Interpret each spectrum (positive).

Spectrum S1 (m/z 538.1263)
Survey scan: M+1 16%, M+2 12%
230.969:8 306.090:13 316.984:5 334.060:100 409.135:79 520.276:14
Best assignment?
Formula: undetermined. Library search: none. Observed at 23.2 min. Collision energy 35.

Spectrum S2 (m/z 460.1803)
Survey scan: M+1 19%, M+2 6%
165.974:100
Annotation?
Candidate ion formulas, none certain: C20H30NO11+ (score 0.53, explains 74%). If right, neutral C20H26O11, [M+NH4]+. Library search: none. Observed at 28.5 min. Collision energy 35.

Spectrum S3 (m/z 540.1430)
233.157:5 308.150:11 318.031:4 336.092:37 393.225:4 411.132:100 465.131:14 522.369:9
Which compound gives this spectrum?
Candidate ion formulas, none certain: C26H26N3O8S+ (score 0.15, explains 79%). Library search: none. Observed at 26.6 min. Collision energy 35.

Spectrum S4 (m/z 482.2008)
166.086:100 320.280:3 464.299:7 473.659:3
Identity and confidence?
Candidate ion formulas, none certain: C23H32NO10+ (score 0.29, explains 44%). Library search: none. The spectrum may be mixed. Observed at 28.6 min. Collision energy 35.

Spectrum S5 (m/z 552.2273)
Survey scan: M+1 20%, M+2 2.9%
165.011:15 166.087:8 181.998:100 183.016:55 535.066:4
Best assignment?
Small ions: 166.087 C9H12NO2+. Formula: undetermined. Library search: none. Observed at 23.9 min. Collision energy 35.

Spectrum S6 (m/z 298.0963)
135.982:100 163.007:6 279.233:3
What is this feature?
Formula: undetermined. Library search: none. Observed at 32.5 min. Collision energy 35.

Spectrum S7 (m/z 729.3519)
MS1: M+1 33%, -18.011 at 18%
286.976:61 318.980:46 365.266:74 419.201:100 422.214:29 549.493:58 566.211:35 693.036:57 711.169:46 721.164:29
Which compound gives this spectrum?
Candidate ion formulas, none certain: C43H51F2N2O4S+ (score 0.08, explains 58%). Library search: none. Observed at 29.4 min. Collision energy 35.

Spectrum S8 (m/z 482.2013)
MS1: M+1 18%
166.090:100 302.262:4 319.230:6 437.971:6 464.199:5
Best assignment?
Candidate ion formulas, none certain: C19H38N3O5P2S+ (score 0.20, explains 70%). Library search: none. Observed at 29.1 min. Collision energy 35.

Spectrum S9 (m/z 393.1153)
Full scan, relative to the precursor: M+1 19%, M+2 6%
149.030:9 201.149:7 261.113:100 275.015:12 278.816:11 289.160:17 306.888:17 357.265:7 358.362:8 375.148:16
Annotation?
Candidate ion formulas, none certain: C23H21O4S+ (score 0.23, explains 33%). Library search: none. Observed at 28.2 min. Collision energy 35.

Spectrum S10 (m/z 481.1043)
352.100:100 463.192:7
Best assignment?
Candidate ion formulas, none certain: C22H22N2NaO7S+ (score 0.25, explains 81%). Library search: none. The spectrum may be mixed. Observed at 25.9 min. Collision energy 35.

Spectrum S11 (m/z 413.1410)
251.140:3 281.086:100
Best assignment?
Formula: undetermined. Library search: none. The spectrum may be mixed. Observed at 32.4 min. Collision energy 35.

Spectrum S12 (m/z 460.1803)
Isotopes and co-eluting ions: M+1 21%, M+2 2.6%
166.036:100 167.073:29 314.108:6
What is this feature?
Formula: undetermined. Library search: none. Observed at 28.6 min. Collision energy 35.

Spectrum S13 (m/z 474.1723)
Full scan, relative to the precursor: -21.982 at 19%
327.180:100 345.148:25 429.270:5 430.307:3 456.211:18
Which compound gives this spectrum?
Candidate ion formulas, none certain: C22H29NNaO9+ (score 0.12, explains 48%); C20H32N3O6S2+ (score 0.12, explains 56%). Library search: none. Observed at 31.7 min. Collision energy 35.

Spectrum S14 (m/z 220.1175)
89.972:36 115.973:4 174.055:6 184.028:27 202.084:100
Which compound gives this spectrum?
Tentative composition C9H18NO5+. Observed at 30.2 min. Collision energy 35.

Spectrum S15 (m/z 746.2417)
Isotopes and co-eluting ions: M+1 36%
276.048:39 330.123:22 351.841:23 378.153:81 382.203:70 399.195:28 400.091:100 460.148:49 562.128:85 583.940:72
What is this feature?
Candidate ion formulas, none certain: C32H45NO17P+ (score 0.23, explains 65%). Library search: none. Observed at 32.1 min. Collision energy 35.

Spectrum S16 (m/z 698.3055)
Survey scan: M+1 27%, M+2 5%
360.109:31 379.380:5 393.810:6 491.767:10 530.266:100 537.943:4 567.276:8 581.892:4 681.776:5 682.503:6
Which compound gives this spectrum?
Candidate ion formulas, none certain: C37H49NO10P+ (score 0.23, explains 58%). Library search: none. Observed at 22.7 min. Collision energy 35.

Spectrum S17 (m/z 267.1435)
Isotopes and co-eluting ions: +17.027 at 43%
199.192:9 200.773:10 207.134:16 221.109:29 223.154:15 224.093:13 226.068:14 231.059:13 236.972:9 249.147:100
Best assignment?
Mass differences fit CO2 to 223.154. Tentative composition C11H23O7+. This spectrum alone may not be enough to confirm it. Much of the strong signal is not assigned to this ion. Observed at 26.1 min. Collision energy 35.

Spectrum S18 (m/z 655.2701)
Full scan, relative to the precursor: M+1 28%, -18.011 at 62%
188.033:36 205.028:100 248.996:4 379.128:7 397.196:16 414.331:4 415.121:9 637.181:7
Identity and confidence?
Formula: undetermined. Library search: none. Observed at 33.4 min. Collision energy 35.

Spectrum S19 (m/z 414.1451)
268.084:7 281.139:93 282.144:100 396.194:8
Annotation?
Candidate ion formulas, none certain: C19H25N3NaO4S+ (score 0.12, explains 83%). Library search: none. Observed at 32.5 min. Collision energy 35.

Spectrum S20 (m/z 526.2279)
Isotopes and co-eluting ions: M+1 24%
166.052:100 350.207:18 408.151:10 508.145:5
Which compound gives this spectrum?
Formula: undetermined. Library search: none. Observed at 28.5 min. Collision energy 35.

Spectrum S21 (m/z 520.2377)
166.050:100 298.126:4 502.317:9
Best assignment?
Candidate ion formulas, none certain: C19H44N3O7P2S+ (score 0.19, explains 65%). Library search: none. The spectrum may be mixed. Observed at 27.6 min. Collision energy 35.

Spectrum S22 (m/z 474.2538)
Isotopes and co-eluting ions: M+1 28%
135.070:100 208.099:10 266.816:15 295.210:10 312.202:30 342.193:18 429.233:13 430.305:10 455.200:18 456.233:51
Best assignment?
Mass differences fit CH3NO to 429.233, C6H10O5 to 312.202. Formula: undetermined. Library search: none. Observed at 31.1 min. Collision energy 35.

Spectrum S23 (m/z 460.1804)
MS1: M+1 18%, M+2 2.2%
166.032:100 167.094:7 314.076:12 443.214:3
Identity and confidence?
Formula: undetermined. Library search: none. Observed at 29.1 min. Collision energy 35.

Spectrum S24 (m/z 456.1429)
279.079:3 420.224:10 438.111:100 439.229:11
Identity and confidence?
Candidate ion formulas, none certain: C19H26N3O8S+ (score 0.15, explains 61%). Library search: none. Observed at 30.3 min. Collision energy 35.

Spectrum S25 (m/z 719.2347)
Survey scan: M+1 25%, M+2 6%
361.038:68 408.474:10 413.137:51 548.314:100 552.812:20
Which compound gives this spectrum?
Candidate ion formulas, none certain: C35H45O12P2+ (score 0.19, explains 77%). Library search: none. Observed at 22.9 min. Collision energy 35.

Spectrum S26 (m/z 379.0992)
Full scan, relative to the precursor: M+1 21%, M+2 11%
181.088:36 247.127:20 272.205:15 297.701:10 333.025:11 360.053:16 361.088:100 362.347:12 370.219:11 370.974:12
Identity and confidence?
Mass differences fit H2O to 361.088. Formula: undetermined. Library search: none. Observed at 24.7 min. Collision energy 35.

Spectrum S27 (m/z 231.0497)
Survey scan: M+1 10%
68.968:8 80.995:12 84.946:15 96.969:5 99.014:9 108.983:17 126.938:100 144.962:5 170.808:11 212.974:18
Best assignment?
Reads as inorganic or metal-containing ion. Observed at 33.0 min. Collision energy 35.

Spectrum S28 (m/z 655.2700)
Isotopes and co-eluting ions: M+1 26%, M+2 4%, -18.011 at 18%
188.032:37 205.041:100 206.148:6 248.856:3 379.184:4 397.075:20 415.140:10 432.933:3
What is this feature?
Formula: undetermined. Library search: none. Observed at 33.5 min. Collision energy 35.

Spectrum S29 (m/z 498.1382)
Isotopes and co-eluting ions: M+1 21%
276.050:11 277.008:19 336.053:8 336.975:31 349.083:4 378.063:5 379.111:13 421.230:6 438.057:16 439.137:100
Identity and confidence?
Formula: undetermined. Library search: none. Observed at 26.5 min. Collision energy 35.

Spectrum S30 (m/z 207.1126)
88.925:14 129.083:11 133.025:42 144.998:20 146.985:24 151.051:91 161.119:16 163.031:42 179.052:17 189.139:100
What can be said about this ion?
Tentative composition C11H15N2O2+. Much of the strong signal is not assigned to this ion. Observed at 29.0 min. Collision energy 35.

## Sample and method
Listed for the study as a whole: Petroselinum crispum, blank sample
Mass spectrometer: LTQ-FT (Thermo Fisher Scientific)
This injection: tissue: shoot; organism: Petroselinum crispum; treatment: cultivation shelf grown; cultivar: Paramount
Dataset: LC-MS analysis of parsley
Repository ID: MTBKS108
